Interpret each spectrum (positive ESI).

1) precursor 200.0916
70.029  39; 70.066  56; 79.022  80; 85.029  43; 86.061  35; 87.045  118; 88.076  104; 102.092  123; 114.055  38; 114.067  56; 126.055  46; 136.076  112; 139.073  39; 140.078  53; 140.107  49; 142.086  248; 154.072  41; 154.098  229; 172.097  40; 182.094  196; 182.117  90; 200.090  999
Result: Precursor loses CO to 172.097, CH2O2 + H2O to 136.076. Fragments with one fitting formula: 172.097 C8H14NO3+, 154.098 C7H12N3O+, 142.086 C7H12NO2+, 140.107 C8H14NO+, 136.076 C8H10NO+, 126.055 C6H8NO2+, 114.055 C5H8NO2+, 102.092 C5H12NO+, 88.076 C4H10NO+, 87.045 C4H7O2+, 86.061 C4H8NO+. Eluted at 105 s.

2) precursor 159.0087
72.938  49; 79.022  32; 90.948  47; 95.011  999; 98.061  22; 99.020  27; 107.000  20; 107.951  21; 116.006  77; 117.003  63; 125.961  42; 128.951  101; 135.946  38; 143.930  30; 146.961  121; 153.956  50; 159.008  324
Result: [M+Na]+ of C4H8O3S; best candidate, uncertain: 3-methylsulfinylpropanoic acid, C[S+]([O-])CCC(=O)O. This ion alone may not settle the call. Confidence 0.55. Eluted at 111 s.
Fragment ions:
m/z 95.011 C3H4NaO2+
m/z 159.008 C4H8NaO3S+ precursor

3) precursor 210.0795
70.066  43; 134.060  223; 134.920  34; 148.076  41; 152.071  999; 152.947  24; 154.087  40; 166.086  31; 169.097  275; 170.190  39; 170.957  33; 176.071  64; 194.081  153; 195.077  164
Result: Ion formula C7H16NO4S+; adduct and structure open. This scan alone may not settle the call. Some main peaks are unassigned, so the spectrum may be mixed. Eluted at 109 s.

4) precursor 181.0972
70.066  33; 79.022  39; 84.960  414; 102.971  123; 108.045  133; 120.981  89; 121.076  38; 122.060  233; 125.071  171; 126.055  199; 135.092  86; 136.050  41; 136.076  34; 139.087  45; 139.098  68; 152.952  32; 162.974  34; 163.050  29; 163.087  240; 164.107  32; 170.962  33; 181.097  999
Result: Ion formula C9H13N2O2+; adduct and structure open. Confidence 0.90. Eluted at 108 s.
Fragment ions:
m/z 70.066 C4H8N+
m/z 108.045 C6H6NO+
m/z 121.076 C7H9N2+
m/z 122.060 C7H8NO+
m/z 125.071 C6H9N2O+
m/z 126.055 C6H8NO2+
m/z 135.092 C8H11N2+
m/z 136.076 C8H10NO+
m/z 139.087 C7H11N2O+
m/z 163.087 C9H11N2O+
m/z 181.097 C9H13N2O2+ precursor

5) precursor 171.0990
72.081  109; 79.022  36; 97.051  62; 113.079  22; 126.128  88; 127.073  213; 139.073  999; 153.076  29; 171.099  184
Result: [M+H]+ of C5H10N6O; best candidate, uncertain: 2-N-(methoxymethyl)-1,3,5-triazine-2,4,6-triamine, COCNc1nc(N)nc(N)n1. Likely class: Triazines. Confidence 0.70. Eluted at 106 s.
Ranked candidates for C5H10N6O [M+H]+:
2-N-(methoxymethyl)-1,3,5-triazine-2,4,6-triamine, COCNc1nc(N)nc(N)n1 (70%)
something else (30%)

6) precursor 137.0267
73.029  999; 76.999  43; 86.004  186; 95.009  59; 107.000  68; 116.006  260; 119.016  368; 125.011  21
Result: Ion formula probably C4H9O3S+. Confidence 0.51. Eluted at 111 s.
Fragment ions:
m/z 73.029 C3H5O2+
m/z 119.016 C4H7O2S+

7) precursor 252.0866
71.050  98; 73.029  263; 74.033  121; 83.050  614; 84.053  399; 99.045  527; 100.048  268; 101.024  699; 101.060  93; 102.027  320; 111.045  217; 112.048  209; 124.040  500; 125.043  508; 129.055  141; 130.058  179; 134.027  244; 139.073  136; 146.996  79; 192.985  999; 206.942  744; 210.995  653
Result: Ion formula probably C12H14NO5+. This scan alone may not settle the call. Some main peaks are unassigned, so the spectrum may be mixed. Eluted at 107 s.

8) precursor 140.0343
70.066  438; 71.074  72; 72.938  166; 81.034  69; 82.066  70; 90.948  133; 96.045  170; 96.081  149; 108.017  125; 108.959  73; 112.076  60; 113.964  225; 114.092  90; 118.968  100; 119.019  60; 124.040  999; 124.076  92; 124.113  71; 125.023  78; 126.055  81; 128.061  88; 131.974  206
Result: Ion formula probably C6H6NO3+. Some main peaks are unassigned, so the spectrum may be mixed. Eluted at 110 s.

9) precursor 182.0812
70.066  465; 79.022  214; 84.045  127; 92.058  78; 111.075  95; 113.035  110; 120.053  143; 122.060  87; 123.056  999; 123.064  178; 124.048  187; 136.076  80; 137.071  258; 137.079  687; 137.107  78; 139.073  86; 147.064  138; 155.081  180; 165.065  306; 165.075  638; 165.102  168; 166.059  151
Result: Ion C9H12NO3+, likely [M+H]+ of C9H11NO3; structure open. Some main peaks are unassigned, so the spectrum may be mixed. Eluted at 107 s.

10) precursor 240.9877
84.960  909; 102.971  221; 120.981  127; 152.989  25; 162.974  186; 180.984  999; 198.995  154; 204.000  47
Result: Reads as inorganic or metal-containing ion. Confidence 0.80. Eluted at 111 s.

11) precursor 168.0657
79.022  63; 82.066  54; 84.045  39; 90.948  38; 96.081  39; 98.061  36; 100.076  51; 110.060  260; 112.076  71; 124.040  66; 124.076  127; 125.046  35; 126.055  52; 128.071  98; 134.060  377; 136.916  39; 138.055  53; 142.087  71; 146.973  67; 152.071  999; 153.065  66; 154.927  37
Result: Ion formula C8H10NO3+; adduct and structure open. Eluted at 116 s.

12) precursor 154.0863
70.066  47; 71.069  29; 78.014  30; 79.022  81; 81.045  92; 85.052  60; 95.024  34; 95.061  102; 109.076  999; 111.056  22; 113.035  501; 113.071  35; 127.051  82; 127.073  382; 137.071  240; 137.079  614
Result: Ion formula probably C8H12NO2+. Some main peaks are unassigned, so the spectrum may be mixed. Eluted at 106 s.

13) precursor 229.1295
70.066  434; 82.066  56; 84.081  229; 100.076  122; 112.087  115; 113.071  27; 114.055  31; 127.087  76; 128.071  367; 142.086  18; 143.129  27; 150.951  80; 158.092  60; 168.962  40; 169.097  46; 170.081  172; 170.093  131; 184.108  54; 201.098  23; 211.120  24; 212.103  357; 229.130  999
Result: Ion C9H17N4O3+, likely [M+H]+ of C9H16N4O3; structure open. Likely class: Carboxylic acids and derivatives. Confidence 0.77. Eluted at 108 s.
Fragment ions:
m/z 70.066 C4H8N+
m/z 82.066 C5H8N+
m/z 84.081 C5H10N+
m/z 100.076 C5H10NO+
m/z 112.087 C5H10N3+
m/z 113.071 C5H9N2O+
m/z 114.055 C5H8NO2+
m/z 127.087 C6H11N2O+
m/z 128.071 C6H10NO2+
m/z 142.086 C7H12NO2+
m/z 143.129 C6H15N4+
m/z 158.092 C6H12N3O2+
m/z 169.097 C8H13N2O2+
m/z 170.081 C8H12NO3+
m/z 170.093 C7H12N3O2+
m/z 184.108 C8H14N3O2+
m/z 201.098 C7H13N4O3+
m/z 211.120 C9H15N4O2+
m/z 212.103 C9H14N3O3+
m/z 229.130 C9H17N4O3+ precursor

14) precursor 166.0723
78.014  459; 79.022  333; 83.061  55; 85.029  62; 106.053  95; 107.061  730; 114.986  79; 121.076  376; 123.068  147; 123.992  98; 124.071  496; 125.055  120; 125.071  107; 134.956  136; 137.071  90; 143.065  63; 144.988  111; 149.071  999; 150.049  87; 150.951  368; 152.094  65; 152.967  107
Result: Ion formula probably C6H8N5O+. This scan alone may not settle the call. Some main peaks are unassigned, so the spectrum may be mixed. Eluted at 106 s.

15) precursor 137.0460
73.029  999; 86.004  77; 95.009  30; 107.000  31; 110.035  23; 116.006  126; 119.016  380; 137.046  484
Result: Ion formula C5H5N4O+; adduct and structure open. This scan alone may not settle the call. Some main peaks are unassigned, so the spectrum may be mixed. Eluted at 115 s.

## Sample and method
Sample origin: Streptomyces scabies
MS platform: Q Exactive
Study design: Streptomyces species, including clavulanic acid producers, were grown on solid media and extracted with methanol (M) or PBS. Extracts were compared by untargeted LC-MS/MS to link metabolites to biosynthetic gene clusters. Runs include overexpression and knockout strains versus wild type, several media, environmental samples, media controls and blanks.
This injection: extract: methanol; genotype: knockout; medium: YMS
Data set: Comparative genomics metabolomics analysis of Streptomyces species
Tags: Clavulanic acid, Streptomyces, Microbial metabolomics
